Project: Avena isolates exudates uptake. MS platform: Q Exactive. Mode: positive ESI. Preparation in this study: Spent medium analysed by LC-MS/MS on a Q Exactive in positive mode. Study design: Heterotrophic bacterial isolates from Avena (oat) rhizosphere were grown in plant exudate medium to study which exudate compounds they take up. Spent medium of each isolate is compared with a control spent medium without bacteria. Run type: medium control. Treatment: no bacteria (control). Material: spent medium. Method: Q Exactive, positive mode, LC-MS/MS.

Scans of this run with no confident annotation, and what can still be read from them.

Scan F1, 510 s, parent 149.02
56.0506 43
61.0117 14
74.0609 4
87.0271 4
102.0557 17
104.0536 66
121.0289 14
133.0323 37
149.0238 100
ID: No annotation.

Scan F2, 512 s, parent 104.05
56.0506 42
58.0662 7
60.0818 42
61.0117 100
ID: Small ions: 56.0506 C3H6N+.

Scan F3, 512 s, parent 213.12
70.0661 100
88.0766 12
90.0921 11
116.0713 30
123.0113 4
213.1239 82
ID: Small ions: 116.0713 C5H10NO2+, 90.0921 C4H12NO+, 88.0766 C4H10NO+, 70.0661 C4H8N+.

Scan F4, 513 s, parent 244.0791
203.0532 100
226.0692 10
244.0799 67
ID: Unassigned.

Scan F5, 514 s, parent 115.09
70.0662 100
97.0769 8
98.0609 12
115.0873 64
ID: Unknown.

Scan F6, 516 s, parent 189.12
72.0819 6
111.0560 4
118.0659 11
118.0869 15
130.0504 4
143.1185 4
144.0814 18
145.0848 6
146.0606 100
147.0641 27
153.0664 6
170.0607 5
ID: Unknown.

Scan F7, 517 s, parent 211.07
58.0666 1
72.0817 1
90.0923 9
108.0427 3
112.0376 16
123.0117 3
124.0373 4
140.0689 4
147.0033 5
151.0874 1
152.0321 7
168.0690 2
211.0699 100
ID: Small ions: 72.0817 C4H10N+.

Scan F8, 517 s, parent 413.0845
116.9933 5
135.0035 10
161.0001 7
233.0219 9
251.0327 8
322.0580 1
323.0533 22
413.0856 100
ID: Unassigned.

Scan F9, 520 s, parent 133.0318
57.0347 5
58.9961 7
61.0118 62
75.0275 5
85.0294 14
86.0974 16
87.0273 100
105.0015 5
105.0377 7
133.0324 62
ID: Small ions: 85.0294 C4H5O2+.

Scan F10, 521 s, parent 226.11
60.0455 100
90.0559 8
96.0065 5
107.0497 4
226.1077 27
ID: Small ions: 90.0559 C3H8NO2+, 60.0455 C2H6NO+.

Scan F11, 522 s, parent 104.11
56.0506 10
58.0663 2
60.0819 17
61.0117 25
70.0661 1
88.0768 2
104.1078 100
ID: Small ions: 88.0768 C4H10NO+, 60.0819 C3H10N+.

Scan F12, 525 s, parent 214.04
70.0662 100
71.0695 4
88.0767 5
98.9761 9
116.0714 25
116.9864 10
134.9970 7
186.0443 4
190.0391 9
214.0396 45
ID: Small ions: 116.0714 C5H10NO2+, 88.0767 C4H10NO+, 70.0662 C4H8N+.

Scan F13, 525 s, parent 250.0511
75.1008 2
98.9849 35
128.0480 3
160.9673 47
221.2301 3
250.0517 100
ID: Likely inorganic or metal-containing ion.

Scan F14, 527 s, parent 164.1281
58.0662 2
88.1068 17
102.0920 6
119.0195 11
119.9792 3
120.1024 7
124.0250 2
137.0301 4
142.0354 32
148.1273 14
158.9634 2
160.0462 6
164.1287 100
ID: Small ions: 120.1024 C5H14NO2+, 102.0920 C5H12NO+, 58.0662 C3H8N+.

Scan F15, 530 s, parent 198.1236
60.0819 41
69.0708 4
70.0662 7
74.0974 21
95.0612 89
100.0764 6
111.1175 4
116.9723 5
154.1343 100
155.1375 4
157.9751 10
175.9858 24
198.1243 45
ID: Small ions: 154.1343 C8H16N3+, 95.0612 C5H7N2+, 74.0974 C4H12N+, 70.0662 C4H8N+, 60.0819 C3H10N+.

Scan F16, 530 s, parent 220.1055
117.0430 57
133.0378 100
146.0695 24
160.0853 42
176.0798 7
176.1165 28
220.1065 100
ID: No annotation.

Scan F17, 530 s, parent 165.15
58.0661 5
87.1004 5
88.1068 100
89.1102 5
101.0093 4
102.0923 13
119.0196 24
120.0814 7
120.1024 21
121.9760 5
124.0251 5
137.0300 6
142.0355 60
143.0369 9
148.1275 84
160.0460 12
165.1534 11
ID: Unassigned.

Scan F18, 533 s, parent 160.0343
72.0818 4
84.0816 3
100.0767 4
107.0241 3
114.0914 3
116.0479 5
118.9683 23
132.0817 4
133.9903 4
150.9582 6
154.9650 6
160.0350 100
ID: No annotation.

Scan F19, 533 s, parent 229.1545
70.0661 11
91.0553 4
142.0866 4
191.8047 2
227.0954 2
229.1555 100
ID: Small ions: 70.0661 C4H8N+.

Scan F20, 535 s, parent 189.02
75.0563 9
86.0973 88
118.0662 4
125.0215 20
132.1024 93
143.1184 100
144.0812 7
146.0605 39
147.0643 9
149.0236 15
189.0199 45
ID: Unassigned.

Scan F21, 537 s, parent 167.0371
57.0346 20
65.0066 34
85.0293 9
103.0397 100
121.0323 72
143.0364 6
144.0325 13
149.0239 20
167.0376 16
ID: Small ions: 103.0397 C4H7O3+, 57.0346 C3H5O+.

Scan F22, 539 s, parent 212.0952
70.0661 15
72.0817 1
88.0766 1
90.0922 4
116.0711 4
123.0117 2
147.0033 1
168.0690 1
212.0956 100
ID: Small ions: 90.0922 C4H12NO+, 88.0766 C4H10NO+, 72.0817 C4H10N+, 70.0661 C4H8N+.
